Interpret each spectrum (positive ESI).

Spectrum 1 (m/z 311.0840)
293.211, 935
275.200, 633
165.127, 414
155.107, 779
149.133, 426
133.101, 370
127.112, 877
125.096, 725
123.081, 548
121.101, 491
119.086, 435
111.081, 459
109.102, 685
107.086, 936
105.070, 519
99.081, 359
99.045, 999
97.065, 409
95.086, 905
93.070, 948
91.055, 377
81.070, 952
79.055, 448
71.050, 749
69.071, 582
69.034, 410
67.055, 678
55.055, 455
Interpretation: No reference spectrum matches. Formula candidates: C18H16O3P+ (score 0.37, explains 89%); C19H16ClO2+ (score 0.35, explains 89%). Low-mass fragments fit 119.086 C9H11+, 109.102 C8H13+, 107.086 C8H11+, 105.070 C8H9+, 95.086 C7H11+, 93.070 C7H9+, 91.055 C7H7+, 81.070 C6H9+, 79.055 C6H7+, 71.050 C4H7O+, 69.071 C5H9+, 69.034 C4H5O+, 67.055 C5H7+, 55.055 C4H7+. Commonly read as 91.055 (benzyl or tropylium), though other structures fit. It comes off at 333 s.

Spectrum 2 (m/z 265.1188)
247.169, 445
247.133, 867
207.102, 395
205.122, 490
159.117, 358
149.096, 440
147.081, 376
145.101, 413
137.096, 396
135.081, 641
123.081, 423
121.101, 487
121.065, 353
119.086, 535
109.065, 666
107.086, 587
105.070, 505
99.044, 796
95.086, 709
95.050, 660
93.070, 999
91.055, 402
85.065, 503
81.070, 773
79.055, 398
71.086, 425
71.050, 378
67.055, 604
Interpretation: Ion formula probably C13H17N2O4+. A better scan would help confirm this. (p = 0.81). It comes off at 333 s.
Ranked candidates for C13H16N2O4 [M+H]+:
- Phenylacetylglutamine, NC(=O)CCC(NC(=O)Cc1ccccc1)C(=O)O, p=17%
- other, p=83%
Fragment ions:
- 67.055 C5H7+
- 71.050 C4H7O+
- 71.086 C5H11+
- 79.055 C6H7+
- 81.070 C6H9+
- 85.065 C5H9O+
- 91.055 C7H7+
- 93.070 C7H9+
- 95.050 C6H7O+
- 95.086 C7H11+
- 99.044 C5H7O2+
- 105.070 C8H9+
- 107.086 C8H11+
- 109.065 C7H9O+
- 119.086 C9H11+
- 121.065 C8H9O+
- 135.081 C9H11O+
- 137.096 C9H13O+
- 145.101 C11H13+
- 147.081 C10H11O+
- 149.096 C10H13O+
- 159.117 C12H15+
- 207.102 C12H15O3+

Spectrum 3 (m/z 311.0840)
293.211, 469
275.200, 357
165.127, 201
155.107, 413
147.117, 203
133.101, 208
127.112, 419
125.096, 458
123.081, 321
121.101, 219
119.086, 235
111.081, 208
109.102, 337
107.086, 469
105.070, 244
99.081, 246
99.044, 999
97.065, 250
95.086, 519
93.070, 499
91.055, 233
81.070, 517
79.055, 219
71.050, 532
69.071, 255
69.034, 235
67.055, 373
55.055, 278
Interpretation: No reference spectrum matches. Formula candidates: C18H16O3P+ (score 0.37, explains 90%); C19H16ClO2+ (score 0.35, explains 90%). Low-mass fragments fit 119.086 C9H11+, 109.102 C8H13+, 107.086 C8H11+, 105.070 C8H9+, 95.086 C7H11+, 93.070 C7H9+, 91.055 C7H7+, 81.070 C6H9+, 79.055 C6H7+, 71.050 C4H7O+, 69.071 C5H9+, 69.034 C4H5O+, 67.055 C5H7+, 55.055 C4H7+. Commonly read as 91.055 (benzyl or tropylium), though other structures fit. It comes off at 333 s.

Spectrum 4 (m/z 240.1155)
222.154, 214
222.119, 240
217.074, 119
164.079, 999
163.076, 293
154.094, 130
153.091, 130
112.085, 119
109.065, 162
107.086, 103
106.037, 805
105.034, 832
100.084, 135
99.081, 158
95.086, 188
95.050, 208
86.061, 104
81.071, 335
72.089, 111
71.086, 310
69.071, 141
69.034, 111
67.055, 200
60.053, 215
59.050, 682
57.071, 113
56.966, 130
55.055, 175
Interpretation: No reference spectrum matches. No formula scored well. Low-mass fragments fit 107.086 C8H11+, 99.081 C6H11O+, 95.086 C7H11+, 95.050 C6H7O+, 86.061 C4H8NO+, 81.071 C6H9+, 71.086 C5H11+, 69.071 C5H9+, 69.034 C4H5O+, 67.055 C5H7+, 59.050 C3H7O+, 57.071 C4H9+, 55.055 C4H7+. It comes off at 333 s.

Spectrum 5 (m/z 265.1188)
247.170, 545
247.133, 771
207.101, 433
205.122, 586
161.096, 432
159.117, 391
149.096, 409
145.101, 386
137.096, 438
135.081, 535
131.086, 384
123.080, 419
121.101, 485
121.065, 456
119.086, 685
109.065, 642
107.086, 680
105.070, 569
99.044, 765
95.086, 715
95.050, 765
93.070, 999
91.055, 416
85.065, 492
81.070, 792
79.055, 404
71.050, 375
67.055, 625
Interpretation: Ion formula probably C13H17N2O4+. A better scan would help confirm this. (p = 0.81). It comes off at 334 s.
Ranked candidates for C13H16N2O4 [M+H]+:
- Phenylacetylglutamine, NC(=O)CCC(NC(=O)Cc1ccccc1)C(=O)O, p=17%
- other, p=83%
Fragment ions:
- 67.055 C5H7+
- 71.050 C4H7O+
- 79.055 C6H7+
- 81.070 C6H9+
- 85.065 C5H9O+
- 91.055 C7H7+
- 93.070 C7H9+
- 95.050 C6H7O+
- 95.086 C7H11+
- 99.044 C5H7O2+
- 105.070 C8H9+
- 107.086 C8H11+
- 109.065 C7H9O+
- 119.086 C9H11+
- 121.065 C8H9O+
- 131.086 C10H11+
- 135.081 C9H11O+
- 137.096 C9H13O+
- 145.101 C11H13+
- 149.096 C10H13O+
- 159.117 C12H15+
- 161.096 C11H13O+
- 207.101 C12H15O3+

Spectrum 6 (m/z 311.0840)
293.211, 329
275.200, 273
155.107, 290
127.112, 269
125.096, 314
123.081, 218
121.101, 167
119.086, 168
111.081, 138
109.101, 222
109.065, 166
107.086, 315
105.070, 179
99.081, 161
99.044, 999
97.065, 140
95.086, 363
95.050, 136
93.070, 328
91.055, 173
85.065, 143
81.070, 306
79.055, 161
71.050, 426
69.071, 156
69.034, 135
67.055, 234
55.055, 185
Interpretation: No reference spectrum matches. Formula candidates: C18H16O3P+ (score 0.36, explains 90%); C19H16ClO2+ (score 0.35, explains 90%). Low-mass fragments fit 119.086 C9H11+, 109.101 C8H13+, 107.086 C8H11+, 105.070 C8H9+, 95.086 C7H11+, 93.070 C7H9+, 91.055 C7H7+, 81.070 C6H9+, 79.055 C6H7+, 71.050 C4H7O+, 69.071 C5H9+, 69.034 C4H5O+, 67.055 C5H7+, 55.055 C4H7+. Commonly read as 91.055 (benzyl or tropylium), though other structures fit. It comes off at 334 s.

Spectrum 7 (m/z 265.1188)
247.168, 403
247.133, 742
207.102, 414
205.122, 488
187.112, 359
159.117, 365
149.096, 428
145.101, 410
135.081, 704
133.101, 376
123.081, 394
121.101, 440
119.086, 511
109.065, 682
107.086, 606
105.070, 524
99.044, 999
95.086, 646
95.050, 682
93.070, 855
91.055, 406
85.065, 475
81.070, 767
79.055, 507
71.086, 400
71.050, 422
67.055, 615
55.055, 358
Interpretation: Ion formula probably C13H17N2O4+. A better scan would help confirm this. (p = 0.81). It comes off at 334 s.
Ranked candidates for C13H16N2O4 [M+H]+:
- Phenylacetylglutamine, NC(=O)CCC(NC(=O)Cc1ccccc1)C(=O)O, p=17%
- other, p=83%
Fragment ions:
- 55.055 C4H7+
- 67.055 C5H7+
- 71.050 C4H7O+
- 71.086 C5H11+
- 79.055 C6H7+
- 81.070 C6H9+
- 85.065 C5H9O+
- 91.055 C7H7+
- 93.070 C7H9+
- 95.050 C6H7O+
- 95.086 C7H11+
- 99.044 C5H7O2+
- 105.070 C8H9+
- 107.086 C8H11+
- 109.065 C7H9O+
- 119.086 C9H11+
- 133.101 C10H13+
- 135.081 C9H11O+
- 145.101 C11H13+
- 149.096 C10H13O+
- 159.117 C12H15+
- 207.102 C12H15O3+

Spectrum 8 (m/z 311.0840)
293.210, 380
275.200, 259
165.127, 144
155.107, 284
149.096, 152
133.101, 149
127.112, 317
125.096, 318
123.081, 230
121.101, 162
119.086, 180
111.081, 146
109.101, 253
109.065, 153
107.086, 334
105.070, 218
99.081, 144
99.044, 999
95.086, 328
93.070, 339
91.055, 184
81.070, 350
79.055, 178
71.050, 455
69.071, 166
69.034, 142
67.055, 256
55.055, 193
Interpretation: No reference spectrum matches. No formula scored well. Low-mass fragments fit 119.086 C9H11+, 109.101 C8H13+, 107.086 C8H11+, 105.070 C8H9+, 95.086 C7H11+, 93.070 C7H9+, 91.055 C7H7+, 81.070 C6H9+, 79.055 C6H7+, 71.050 C4H7O+, 69.071 C5H9+, 69.034 C4H5O+, 67.055 C5H7+, 55.055 C4H7+. Commonly read as 91.055 (benzyl or tropylium), though other structures fit. It comes off at 335 s.

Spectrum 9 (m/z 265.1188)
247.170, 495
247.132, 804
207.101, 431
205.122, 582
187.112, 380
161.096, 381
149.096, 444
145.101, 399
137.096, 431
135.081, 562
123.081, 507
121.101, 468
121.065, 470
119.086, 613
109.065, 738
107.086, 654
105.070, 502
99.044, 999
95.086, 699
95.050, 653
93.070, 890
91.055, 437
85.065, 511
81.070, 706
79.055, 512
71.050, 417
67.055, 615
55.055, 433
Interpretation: Ion formula probably C13H17N2O4+. A better scan would help confirm this. (p = 0.81). It comes off at 335 s.
Ranked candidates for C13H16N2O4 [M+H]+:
- Phenylacetylglutamine, NC(=O)CCC(NC(=O)Cc1ccccc1)C(=O)O, p=17%
- other, p=83%
Fragment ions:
- 55.055 C4H7+
- 67.055 C5H7+
- 71.050 C4H7O+
- 79.055 C6H7+
- 81.070 C6H9+
- 85.065 C5H9O+
- 91.055 C7H7+
- 93.070 C7H9+
- 95.050 C6H7O+
- 95.086 C7H11+
- 99.044 C5H7O2+
- 105.070 C8H9+
- 107.086 C8H11+
- 109.065 C7H9O+
- 119.086 C9H11+
- 121.065 C8H9O+
- 135.081 C9H11O+
- 137.096 C9H13O+
- 145.101 C11H13+
- 149.096 C10H13O+
- 161.096 C11H13O+
- 207.101 C12H15O3+

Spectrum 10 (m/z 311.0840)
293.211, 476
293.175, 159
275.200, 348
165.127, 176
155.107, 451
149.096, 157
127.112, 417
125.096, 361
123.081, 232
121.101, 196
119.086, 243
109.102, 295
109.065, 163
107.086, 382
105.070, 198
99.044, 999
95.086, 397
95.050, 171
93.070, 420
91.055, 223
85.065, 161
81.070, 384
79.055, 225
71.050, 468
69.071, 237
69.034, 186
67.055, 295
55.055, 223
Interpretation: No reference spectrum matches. No formula scored well. Low-mass fragments fit 119.086 C9H11+, 109.102 C8H13+, 107.086 C8H11+, 105.070 C8H9+, 95.086 C7H11+, 93.070 C7H9+, 91.055 C7H7+, 85.065 C5H9O+, 81.070 C6H9+, 79.055 C6H7+, 71.050 C4H7O+, 69.071 C5H9+, 69.034 C4H5O+, 67.055 C5H7+, 55.055 C4H7+. Commonly read as 91.055 (benzyl or tropylium), though other structures fit. It comes off at 335 s.

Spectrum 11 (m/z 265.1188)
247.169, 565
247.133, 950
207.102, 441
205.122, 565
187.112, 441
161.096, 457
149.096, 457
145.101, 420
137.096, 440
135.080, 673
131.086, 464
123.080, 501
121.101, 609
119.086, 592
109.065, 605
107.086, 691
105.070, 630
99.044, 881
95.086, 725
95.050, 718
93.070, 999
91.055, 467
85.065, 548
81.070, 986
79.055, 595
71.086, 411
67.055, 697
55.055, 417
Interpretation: Ion formula probably C13H17N2O4+. A better scan would help confirm this. (p = 0.81). It comes off at 335 s.
Ranked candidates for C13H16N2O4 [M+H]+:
- Phenylacetylglutamine, NC(=O)CCC(NC(=O)Cc1ccccc1)C(=O)O, p=17%
- other, p=83%
Fragment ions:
- 55.055 C4H7+
- 67.055 C5H7+
- 71.086 C5H11+
- 79.055 C6H7+
- 81.070 C6H9+
- 85.065 C5H9O+
- 91.055 C7H7+
- 93.070 C7H9+
- 95.050 C6H7O+
- 95.086 C7H11+
- 99.044 C5H7O2+
- 105.070 C8H9+
- 107.086 C8H11+
- 109.065 C7H9O+
- 119.086 C9H11+
- 131.086 C10H11+
- 135.080 C9H11O+
- 137.096 C9H13O+
- 145.101 C11H13+
- 149.096 C10H13O+
- 161.096 C11H13O+
- 207.102 C12H15O3+

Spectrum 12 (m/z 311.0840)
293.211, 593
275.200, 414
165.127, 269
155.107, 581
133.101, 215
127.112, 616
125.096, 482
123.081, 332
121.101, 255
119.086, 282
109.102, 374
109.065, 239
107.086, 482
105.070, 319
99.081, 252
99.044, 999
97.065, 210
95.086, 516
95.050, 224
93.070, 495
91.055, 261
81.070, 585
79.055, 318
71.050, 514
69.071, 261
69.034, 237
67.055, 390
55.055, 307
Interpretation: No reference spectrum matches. No formula scored well. Low-mass fragments fit 119.086 C9H11+, 109.102 C8H13+, 107.086 C8H11+, 105.070 C8H9+, 95.086 C7H11+, 93.070 C7H9+, 91.055 C7H7+, 81.070 C6H9+, 79.055 C6H7+, 71.050 C4H7O+, 69.071 C5H9+, 69.034 C4H5O+, 67.055 C5H7+, 55.055 C4H7+. Commonly read as 91.055 (benzyl or tropylium), though other structures fit. It comes off at 336 s.

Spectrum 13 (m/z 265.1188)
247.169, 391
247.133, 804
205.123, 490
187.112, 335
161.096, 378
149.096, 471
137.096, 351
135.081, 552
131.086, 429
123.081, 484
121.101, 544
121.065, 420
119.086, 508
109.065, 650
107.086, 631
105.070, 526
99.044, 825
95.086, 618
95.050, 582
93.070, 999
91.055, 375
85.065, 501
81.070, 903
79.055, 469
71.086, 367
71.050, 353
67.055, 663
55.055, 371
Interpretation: Ion formula probably C13H17N2O4+. A better scan would help confirm this. (p = 0.81). It comes off at 336 s.
Ranked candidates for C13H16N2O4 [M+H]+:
- Phenylacetylglutamine, NC(=O)CCC(NC(=O)Cc1ccccc1)C(=O)O, p=17%
- other, p=83%
Fragment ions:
- 55.055 C4H7+
- 67.055 C5H7+
- 71.050 C4H7O+
- 71.086 C5H11+
- 79.055 C6H7+
- 81.070 C6H9+
- 85.065 C5H9O+
- 91.055 C7H7+
- 93.070 C7H9+
- 95.050 C6H7O+
- 95.086 C7H11+
- 99.044 C5H7O2+
- 105.070 C8H9+
- 107.086 C8H11+
- 109.065 C7H9O+
- 119.086 C9H11+
- 121.065 C8H9O+
- 131.086 C10H11+
- 135.081 C9H11O+
- 137.096 C9H13O+
- 149.096 C10H13O+
- 161.096 C11H13O+

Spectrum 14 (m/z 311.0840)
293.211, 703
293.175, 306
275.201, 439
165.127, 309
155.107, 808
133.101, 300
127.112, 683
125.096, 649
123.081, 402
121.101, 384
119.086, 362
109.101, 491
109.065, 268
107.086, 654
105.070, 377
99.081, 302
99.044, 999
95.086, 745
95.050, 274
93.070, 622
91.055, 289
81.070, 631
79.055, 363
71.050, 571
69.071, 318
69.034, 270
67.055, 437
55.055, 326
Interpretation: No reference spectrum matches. Formula candidates: C18H16O3P+ (score 0.37, explains 90%); C19H16ClO2+ (score 0.35, explains 90%). Low-mass fragments fit 119.086 C9H11+, 109.101 C8H13+, 107.086 C8H11+, 105.070 C8H9+, 95.086 C7H11+, 93.070 C7H9+, 91.055 C7H7+, 81.070 C6H9+, 79.055 C6H7+, 71.050 C4H7O+, 69.071 C5H9+, 69.034 C4H5O+, 67.055 C5H7+, 55.055 C4H7+. Commonly read as 91.055 (benzyl or tropylium), though other structures fit. It comes off at 336 s.

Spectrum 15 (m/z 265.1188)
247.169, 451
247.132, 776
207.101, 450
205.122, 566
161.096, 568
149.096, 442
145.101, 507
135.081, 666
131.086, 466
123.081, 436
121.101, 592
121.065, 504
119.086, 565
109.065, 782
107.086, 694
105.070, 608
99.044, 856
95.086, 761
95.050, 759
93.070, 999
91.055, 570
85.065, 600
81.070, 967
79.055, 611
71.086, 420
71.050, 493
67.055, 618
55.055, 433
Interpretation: Ion formula probably C13H17N2O4+. A better scan would help confirm this. (p = 0.81). It comes off at 337 s.
Ranked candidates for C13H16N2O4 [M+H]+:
- Phenylacetylglutamine, NC(=O)CCC(NC(=O)Cc1ccccc1)C(=O)O, p=17%
- other, p=83%
Fragment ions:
- 55.055 C4H7+
- 67.055 C5H7+
- 71.050 C4H7O+
- 71.086 C5H11+
- 79.055 C6H7+
- 81.070 C6H9+
- 85.065 C5H9O+
- 91.055 C7H7+
- 93.070 C7H9+
- 95.050 C6H7O+
- 95.086 C7H11+
- 99.044 C5H7O2+
- 105.070 C8H9+
- 107.086 C8H11+
- 109.065 C7H9O+
- 119.086 C9H11+
- 121.065 C8H9O+
- 131.086 C10H11+
- 135.081 C9H11O+
- 145.101 C11H13+
- 149.096 C10H13O+
- 161.096 C11H13O+
- 207.101 C12H15O3+

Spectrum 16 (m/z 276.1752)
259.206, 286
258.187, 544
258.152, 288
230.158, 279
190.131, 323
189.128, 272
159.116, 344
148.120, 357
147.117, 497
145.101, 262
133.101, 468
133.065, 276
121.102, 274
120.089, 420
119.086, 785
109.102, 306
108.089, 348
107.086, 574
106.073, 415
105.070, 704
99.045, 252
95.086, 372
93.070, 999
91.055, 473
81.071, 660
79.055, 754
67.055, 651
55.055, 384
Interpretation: Ion formula C20H22N+; adduct and structure open. A better scan would help confirm this. (p = 0.93). It comes off at 337 s.
Fragment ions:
- 55.055 C4H7+
- 67.055 C5H7+
- 79.055 C6H7+
- 81.071 C6H9+
- 91.055 C7H7+
- 93.070 C7H9+
- 95.086 C7H11+
- 105.070 C8H9+
- 107.086 C8H11+
- 109.102 C8H13+
- 119.086 C9H11+
- 133.101 C10H13+
- 145.101 C11H13+
- 147.117 C11H15+
- 159.116 C12H15+

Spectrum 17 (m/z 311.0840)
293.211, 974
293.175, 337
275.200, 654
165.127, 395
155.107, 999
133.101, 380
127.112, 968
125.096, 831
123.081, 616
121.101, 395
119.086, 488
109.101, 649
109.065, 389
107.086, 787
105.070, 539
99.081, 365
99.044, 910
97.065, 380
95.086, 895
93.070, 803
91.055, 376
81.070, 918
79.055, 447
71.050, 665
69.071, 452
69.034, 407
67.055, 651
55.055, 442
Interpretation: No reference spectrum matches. No formula scored well. Low-mass fragments fit 119.086 C9H11+, 109.101 C8H13+, 107.086 C8H11+, 105.070 C8H9+, 95.086 C7H11+, 93.070 C7H9+, 91.055 C7H7+, 81.070 C6H9+, 79.055 C6H7+, 71.050 C4H7O+, 69.071 C5H9+, 69.034 C4H5O+, 67.055 C5H7+, 55.055 C4H7+. Commonly read as 91.055 (benzyl or tropylium), though other structures fit. It comes off at 337 s.

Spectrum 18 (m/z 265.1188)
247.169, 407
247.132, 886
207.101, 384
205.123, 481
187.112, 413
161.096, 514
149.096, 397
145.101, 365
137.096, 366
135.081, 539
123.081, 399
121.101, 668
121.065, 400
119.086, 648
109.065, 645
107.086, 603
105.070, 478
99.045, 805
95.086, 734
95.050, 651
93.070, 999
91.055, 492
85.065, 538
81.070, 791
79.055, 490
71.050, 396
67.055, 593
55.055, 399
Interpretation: Ion formula probably C13H17N2O4+. A better scan would help confirm this. (p = 0.81). It comes off at 337 s.
Ranked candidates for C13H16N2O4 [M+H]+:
- Phenylacetylglutamine, NC(=O)CCC(NC(=O)Cc1ccccc1)C(=O)O, p=17%
- other, p=83%
Fragment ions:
- 55.055 C4H7+
- 67.055 C5H7+
- 71.050 C4H7O+
- 79.055 C6H7+
- 81.070 C6H9+
- 85.065 C5H9O+
- 91.055 C7H7+
- 93.070 C7H9+
- 95.050 C6H7O+
- 95.086 C7H11+
- 99.045 C5H7O2+
- 105.070 C8H9+
- 107.086 C8H11+
- 109.065 C7H9O+
- 119.086 C9H11+
- 121.065 C8H9O+
- 135.081 C9H11O+
- 137.096 C9H13O+
- 145.101 C11H13+
- 149.096 C10H13O+
- 161.096 C11H13O+
- 207.101 C12H15O3+

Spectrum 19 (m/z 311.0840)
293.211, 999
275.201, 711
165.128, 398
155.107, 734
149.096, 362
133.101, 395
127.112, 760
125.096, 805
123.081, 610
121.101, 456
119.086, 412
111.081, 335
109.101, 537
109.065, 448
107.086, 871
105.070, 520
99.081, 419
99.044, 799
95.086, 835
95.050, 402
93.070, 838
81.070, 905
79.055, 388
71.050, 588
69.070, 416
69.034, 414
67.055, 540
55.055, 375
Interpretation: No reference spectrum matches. No formula scored well. Low-mass fragments fit 119.086 C9H11+, 109.101 C8H13+, 107.086 C8H11+, 105.070 C8H9+, 95.086 C7H11+, 93.070 C7H9+, 81.070 C6H9+, 79.055 C6H7+, 71.050 C4H7O+, 69.070 C5H9+, 69.034 C4H5O+, 67.055 C5H7+, 55.055 C4H7+. It comes off at 338 s.

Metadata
Source given for the study: chemicals
Mass spectrometer: Q Exactive Plus
Sample metadata: time: 45 min; setting: Bench surface; dose: 1 uM; material: carnitine
Data set: Swabbing Project Massive Documents data
Keywords: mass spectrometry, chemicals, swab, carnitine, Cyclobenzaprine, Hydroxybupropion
